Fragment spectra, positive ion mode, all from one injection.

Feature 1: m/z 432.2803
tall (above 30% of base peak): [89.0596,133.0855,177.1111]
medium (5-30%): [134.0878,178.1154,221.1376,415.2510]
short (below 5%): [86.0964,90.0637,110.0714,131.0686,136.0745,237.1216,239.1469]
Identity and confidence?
Likely Nonaethylene glycol, OCCOCCOCCOCCOCCOCCOCCOCCOCCO (C18H38O10, [M+NH4]+). Elutes at 176 s.
Peak assignments: 415.2510 = C18H39O10+ (NH3 lost); 221.1376 = C10H21O5+; 177.1111 = C8H17O4+; 133.0855 = C6H13O3+; 89.0596 = C4H9O2+
Possible structures for C18H38O10 [M+NH4]+ (probability): Nonaethylene glycol, OCCOCCOCCOCCOCCOCCOCCOCCOCCO 0.85; something else 0.15

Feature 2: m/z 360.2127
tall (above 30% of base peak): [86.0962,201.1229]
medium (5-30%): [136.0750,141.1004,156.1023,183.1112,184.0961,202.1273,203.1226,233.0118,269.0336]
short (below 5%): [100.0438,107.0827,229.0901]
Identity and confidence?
Likely formula C16H29N3O6 ([M+H]+, ion C16H30N3O6+). Class: Polypeptides. This scan alone may not settle the call. Elutes at 183 s.
Peak assignments: 201.1229 = C9H17N2O3+ (C7H13NO3 lost); 184.0961 = C9H14NO3+ (C7H16N2O3 lost); 156.1023 = C8H14NO2+; 136.0750 = C8H10NO+; 86.0962 = C5H12N+
Possible structures for C16H29N3O6 [M+H]+ (probability): Asp-Leu-Leu, CC(C)CC(NC(=O)C(CC(C)C)NC(=O)C(N)CC(=O)O)C(=O)O 0.06; Asp-Ile-Leu, CCC(C)C(NC(=O)C(N)CC(=O)O)C(=O)NC(CC(C)C)C(=O)O 0.03; Asp-Ile-Ile, CCC(C)C(NC(=O)C(NC(=O)C(N)CC(=O)O)C(C)CC)C(=O)O 0.03; Asp-Leu-Ile, CCC(C)C(NC(=O)C(CC(C)C)NC(=O)C(N)CC(=O)O)C(=O)O 0.03; something else 0.85

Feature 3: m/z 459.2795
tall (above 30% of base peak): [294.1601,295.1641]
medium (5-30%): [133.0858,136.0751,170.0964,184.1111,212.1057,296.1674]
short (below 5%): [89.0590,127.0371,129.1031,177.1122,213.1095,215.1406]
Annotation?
Composition C20H43O11+; not identified further. This scan alone may not settle the call. Some main peaks are unassigned, so the spectrum may be mixed. Elutes at 186 s.

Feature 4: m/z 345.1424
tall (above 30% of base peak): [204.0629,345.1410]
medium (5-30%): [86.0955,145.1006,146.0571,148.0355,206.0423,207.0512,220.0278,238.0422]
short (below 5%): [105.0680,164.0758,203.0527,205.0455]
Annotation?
Small ions: 145.1006 C11H13+. Formula: undetermined. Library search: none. Elutes at 186 s.

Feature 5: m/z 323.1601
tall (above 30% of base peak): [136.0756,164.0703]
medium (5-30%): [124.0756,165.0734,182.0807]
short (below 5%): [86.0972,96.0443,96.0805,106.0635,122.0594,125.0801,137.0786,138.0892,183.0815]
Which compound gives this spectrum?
Tentative composition C16H23N2O5+. Elutes at 187 s.
Peak assignments: 182.0807 = C9H12NO3+ (C7H11NO2 lost); 164.0703 = C9H10NO2+ (C7H13NO3 lost); 136.0756 = C8H10NO+ (C8H13NO4 lost); 124.0756 = C7H10NO+ (C9H13NO4 lost)

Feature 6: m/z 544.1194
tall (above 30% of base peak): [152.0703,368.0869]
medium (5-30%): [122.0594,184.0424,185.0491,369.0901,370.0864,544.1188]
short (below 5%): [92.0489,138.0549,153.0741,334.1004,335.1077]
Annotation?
Neutral losses: C6H8O6 to 368.0869. Small ions: 152.0703 C8H10NO2+, 122.0594 C7H8NO+. Formula: undetermined. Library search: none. Elutes at 190 s.

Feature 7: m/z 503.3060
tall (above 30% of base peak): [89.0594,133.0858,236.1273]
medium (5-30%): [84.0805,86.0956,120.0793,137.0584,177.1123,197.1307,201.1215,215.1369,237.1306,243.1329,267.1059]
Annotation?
Small ions: 133.0858 C6H13O3+, 89.0594 C4H9O2+, 86.0956 C5H12N+, 84.0805 C5H10N+. Formula: undetermined. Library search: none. Elutes at 191 s.

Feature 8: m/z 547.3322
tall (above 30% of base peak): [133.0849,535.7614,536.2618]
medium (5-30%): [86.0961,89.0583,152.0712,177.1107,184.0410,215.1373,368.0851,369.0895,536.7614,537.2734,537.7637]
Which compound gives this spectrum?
Tentative composition C24H51O13+. Some main peaks are unassigned, so the spectrum may be mixed. Elutes at 197 s.

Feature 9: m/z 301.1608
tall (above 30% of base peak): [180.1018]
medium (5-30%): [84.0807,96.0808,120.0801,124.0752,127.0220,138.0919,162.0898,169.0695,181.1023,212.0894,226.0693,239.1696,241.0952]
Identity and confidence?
Small ions: 96.0808 C6H10N+, 84.0807 C5H10N+. Formula: undetermined. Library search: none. Elutes at 201 s.

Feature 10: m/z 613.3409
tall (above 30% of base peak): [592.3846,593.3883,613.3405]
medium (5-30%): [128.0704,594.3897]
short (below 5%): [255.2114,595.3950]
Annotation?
Tentative composition C26H54NaO14+. This ion alone may not settle the call. Some main peaks are unassigned, so the spectrum may be mixed. Elutes at 202 s.

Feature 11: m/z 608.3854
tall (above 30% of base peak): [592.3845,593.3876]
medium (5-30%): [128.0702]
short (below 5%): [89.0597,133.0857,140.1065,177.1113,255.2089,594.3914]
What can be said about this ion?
Tentative composition C26H58NO14+. Elutes at 202 s.

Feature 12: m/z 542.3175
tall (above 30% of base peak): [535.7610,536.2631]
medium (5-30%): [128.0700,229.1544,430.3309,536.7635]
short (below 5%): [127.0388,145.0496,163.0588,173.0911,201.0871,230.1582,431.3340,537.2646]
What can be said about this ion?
Tentative composition C25H44N5O8+. This scan alone may not settle the call. Some main peaks are unassigned, so the spectrum may be mixed. Elutes at 202 s.

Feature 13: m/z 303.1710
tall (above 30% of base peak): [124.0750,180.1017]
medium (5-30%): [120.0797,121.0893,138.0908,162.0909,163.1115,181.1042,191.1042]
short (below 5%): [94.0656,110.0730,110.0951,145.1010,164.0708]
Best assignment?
Tentative composition C17H23N2O3+. Elutes at 205 s.
Peak assignments: 180.1017 = C10H14NO2+ (C7H9NO lost); 164.0708 = C9H10NO2+ (C8H13NO lost); 163.1115 = C11H15O+ (C6H8N2O2 lost); 162.0909 = C10H12NO+ (C7H11NO2 lost); 138.0908 = C8H12NO+ (C9H11NO2 lost); 124.0750 = C7H10NO+ (C10H13NO2 lost); 120.0797 = C8H10N+ (C9H13NO3 lost)

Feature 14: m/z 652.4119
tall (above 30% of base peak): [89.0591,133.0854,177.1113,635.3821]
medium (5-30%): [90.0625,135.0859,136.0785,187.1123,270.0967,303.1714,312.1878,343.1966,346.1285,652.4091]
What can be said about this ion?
Tentatively HO-PEG14-OH, OCCOCCOCCOCCOCCOCCOCCOCCOCCOCCOCCOCCOCCOCCO (C28H58O15, [M+NH4]+). Elutes at 207 s.
Peak assignments: 652.4091 = precursor; 635.3821 = C28H59O15+ (NH3 lost); 343.1966 = C14H31O9+; 270.0967 = C12H16NO6+; 177.1113 = C8H17O4+; 133.0854 = C6H13O3+; 89.0591 = C4H9O2+
Possible structures for C28H58O15 [M+NH4]+ (probability): HO-PEG14-OH, OCCOCCOCCOCCOCCOCCOCCOCCOCCOCCOCCOCCOCCOCCO 0.64; something else 0.36

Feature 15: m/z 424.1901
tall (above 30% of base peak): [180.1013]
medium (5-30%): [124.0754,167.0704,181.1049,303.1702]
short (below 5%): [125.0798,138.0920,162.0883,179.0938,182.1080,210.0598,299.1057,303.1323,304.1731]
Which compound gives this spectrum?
Tentative composition C20H30N3O5S+. Class: Benzene and substituted derivatives. This scan alone may not settle the call. Elutes at 211 s.
Peak assignments: 303.1702 = C17H23N2O3+ (C3H7NO2S lost); 180.1013 = C10H14NO2+; 167.0704 = C9H11O3+; 124.0754 = C7H10NO+

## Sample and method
Organism: Homo sapiens
Mass spectrometer: maXis
Preparation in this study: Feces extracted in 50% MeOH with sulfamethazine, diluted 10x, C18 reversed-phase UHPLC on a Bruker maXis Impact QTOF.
Run details: material: feces; clinical group: HIV infection with opioid and methamphetamine addiction; method: C18 RP-UHPLC, Bruker maXis Impact; extract: 50% methanol; treatment: with buffer
Title: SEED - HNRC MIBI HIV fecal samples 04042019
